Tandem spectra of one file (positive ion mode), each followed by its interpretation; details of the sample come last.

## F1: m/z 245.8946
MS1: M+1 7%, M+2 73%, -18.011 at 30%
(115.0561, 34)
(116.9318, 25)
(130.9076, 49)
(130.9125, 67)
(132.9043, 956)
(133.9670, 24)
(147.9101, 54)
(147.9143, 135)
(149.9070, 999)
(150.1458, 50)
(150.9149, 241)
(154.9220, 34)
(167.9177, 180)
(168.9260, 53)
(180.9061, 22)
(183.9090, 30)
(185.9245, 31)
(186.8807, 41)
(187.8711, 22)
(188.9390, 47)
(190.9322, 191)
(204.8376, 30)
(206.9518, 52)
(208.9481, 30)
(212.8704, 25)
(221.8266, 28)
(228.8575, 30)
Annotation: Reads as inorganic or metal-containing ion. (p = 0.80). tR 830 s. Energy setting: 15.

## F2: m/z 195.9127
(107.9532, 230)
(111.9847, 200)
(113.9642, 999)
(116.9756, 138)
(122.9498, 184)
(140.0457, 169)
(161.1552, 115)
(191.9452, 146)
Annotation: Reads as inorganic or metal-containing ion. This scan alone may not settle the call. (p = 0.78) The spectrum may be mixed. tR 815 s. Energy setting: 15.

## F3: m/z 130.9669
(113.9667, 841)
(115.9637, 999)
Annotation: Reads as inorganic or metal-containing ion. This scan alone may not settle the call. (p = 0.78) The spectrum may be mixed. tR 820 s. Energy setting: 15.

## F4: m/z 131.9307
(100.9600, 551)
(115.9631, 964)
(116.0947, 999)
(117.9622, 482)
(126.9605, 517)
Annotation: Reads as inorganic or metal-containing ion. This scan alone may not settle the call. (p = 0.78). tR 809 s. Energy setting: 15.

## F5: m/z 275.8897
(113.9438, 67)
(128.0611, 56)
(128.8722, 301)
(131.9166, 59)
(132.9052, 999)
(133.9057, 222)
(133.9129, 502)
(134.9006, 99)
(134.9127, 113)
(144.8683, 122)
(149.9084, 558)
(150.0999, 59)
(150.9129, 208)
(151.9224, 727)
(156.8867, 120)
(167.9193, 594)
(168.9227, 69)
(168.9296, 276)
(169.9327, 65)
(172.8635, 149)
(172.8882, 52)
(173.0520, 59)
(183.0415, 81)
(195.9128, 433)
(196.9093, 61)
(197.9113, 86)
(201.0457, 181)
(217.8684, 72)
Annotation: Reads as inorganic or metal-containing ion. (p = 0.80) The spectrum may be mixed. tR 835 s. Energy setting: 15.

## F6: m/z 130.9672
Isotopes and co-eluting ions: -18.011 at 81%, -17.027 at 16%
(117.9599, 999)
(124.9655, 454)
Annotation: Reads as inorganic or metal-containing ion. This scan alone may not settle the call. (p = 0.72). tR 838 s. Energy setting: 15.

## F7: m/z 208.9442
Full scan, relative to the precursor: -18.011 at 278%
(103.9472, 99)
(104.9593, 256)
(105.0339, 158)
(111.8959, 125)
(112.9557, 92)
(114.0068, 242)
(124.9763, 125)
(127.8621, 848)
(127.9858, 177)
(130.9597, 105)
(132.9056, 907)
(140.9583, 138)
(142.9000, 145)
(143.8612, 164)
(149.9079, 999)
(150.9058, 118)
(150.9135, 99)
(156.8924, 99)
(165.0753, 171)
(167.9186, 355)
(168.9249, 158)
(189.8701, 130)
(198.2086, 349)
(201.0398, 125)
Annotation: Reads as inorganic or metal-containing ion. This scan alone may not settle the call. (p = 0.78). tR 821 s. Energy setting: 15.

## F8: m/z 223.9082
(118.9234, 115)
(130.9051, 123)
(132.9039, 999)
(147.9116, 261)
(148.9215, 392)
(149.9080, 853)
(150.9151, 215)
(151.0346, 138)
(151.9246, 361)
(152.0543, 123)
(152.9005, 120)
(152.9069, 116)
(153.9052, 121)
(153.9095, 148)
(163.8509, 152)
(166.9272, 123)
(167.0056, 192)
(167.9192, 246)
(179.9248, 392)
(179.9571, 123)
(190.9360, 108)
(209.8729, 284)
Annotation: Reads as inorganic or metal-containing ion. This scan alone may not settle the call. (p = 0.77). tR 849 s. Energy setting: 15.

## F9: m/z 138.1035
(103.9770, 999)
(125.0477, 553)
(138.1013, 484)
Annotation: Composition C7H12N3+; not identified further. This scan alone may not settle the call. Some main peaks are unassigned, so the spectrum may be mixed. The spectrum may be mixed. tR 787 s. Energy setting: 15.

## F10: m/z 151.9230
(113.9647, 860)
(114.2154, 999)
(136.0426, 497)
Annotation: Reads as inorganic or metal-containing ion. This scan alone may not settle the call. (p = 0.78). tR 843 s. Energy setting: 15.

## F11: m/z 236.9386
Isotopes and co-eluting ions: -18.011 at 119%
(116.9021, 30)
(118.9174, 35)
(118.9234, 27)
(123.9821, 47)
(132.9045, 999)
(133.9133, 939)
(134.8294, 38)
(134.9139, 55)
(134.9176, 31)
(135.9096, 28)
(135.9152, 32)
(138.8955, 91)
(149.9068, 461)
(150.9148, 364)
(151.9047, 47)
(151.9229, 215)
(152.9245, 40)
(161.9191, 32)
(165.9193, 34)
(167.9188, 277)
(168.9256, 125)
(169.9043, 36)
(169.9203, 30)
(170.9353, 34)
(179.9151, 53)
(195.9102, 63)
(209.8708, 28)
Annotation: Reads as inorganic or metal-containing ion. (p = 0.80). tR 841 s. Energy setting: 15.

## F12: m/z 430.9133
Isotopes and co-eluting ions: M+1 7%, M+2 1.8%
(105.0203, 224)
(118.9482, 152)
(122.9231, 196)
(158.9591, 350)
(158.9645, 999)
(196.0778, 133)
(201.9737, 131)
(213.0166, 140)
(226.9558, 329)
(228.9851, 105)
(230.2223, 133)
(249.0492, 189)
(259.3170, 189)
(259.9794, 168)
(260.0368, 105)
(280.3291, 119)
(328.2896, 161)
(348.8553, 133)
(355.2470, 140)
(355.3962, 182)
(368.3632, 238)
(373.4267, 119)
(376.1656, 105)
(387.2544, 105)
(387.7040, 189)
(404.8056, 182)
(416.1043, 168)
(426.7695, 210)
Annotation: Likely salt cluster ion: C6O6F9Na4+. This scan alone may not settle the call. (p = 0.89). tR 797 s. Energy setting: 15.

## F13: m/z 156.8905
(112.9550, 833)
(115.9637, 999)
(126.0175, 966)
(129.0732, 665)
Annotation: Reads as inorganic or metal-containing ion. This scan alone may not settle the call. (p = 0.78). tR 812 s. Energy setting: 15.

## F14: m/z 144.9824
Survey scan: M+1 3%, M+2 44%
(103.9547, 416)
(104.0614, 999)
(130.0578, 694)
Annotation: Ion formula probably C5H2N2NaS+. This scan alone may not settle the call. Some main peaks are unassigned, so the spectrum may be mixed. tR 781 s. Energy setting: 15.

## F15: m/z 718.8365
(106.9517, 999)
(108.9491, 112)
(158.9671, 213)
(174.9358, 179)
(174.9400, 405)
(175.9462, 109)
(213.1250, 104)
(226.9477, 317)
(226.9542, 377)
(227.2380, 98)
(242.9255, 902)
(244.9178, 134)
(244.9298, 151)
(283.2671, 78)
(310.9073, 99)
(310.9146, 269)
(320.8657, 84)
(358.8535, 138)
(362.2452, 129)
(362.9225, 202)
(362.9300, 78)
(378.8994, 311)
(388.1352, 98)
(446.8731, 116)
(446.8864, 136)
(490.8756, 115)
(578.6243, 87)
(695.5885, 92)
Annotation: Likely salt cluster ion: C10H10O20Na10K+. This scan alone may not settle the call. (p = 0.81). tR 799 s. Energy setting: 15.

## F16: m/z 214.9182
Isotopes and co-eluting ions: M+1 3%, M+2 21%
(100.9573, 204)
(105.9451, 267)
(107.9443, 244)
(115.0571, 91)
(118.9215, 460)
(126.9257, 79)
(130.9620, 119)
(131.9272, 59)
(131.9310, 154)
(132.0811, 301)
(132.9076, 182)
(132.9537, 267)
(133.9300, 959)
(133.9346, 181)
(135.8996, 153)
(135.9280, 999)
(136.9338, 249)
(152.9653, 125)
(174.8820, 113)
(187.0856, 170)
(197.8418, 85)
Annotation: Reads as inorganic or metal-containing ion. This scan alone may not settle the call. (p = 0.78). tR 807 s. Energy setting: 15.

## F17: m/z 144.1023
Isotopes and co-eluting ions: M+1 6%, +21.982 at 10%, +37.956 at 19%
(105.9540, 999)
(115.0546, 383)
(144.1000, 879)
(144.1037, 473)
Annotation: Ion formula probably C7H14NO2+. This scan alone may not settle the call. tR 829 s. Energy setting: 15.

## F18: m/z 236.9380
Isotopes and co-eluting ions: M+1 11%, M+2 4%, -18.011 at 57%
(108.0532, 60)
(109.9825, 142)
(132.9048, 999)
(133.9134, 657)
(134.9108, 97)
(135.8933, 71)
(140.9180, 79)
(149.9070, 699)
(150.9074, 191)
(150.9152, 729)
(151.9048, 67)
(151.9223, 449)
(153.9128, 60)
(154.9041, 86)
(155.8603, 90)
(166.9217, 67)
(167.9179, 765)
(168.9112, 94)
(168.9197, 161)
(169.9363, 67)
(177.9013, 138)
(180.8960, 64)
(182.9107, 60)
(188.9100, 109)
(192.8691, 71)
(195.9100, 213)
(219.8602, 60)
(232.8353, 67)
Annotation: Reads as inorganic or metal-containing ion. (p = 0.80). tR 819 s. Energy setting: 15.

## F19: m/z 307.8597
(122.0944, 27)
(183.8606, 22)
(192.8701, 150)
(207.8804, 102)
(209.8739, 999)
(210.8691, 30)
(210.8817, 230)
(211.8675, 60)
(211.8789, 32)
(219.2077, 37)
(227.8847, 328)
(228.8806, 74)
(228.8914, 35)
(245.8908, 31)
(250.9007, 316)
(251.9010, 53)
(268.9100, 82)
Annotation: Reads as inorganic or metal-containing ion. (p = 0.80). tR 834 s. Energy setting: 15.

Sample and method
MS platform: Waters SYNAPT G2-S
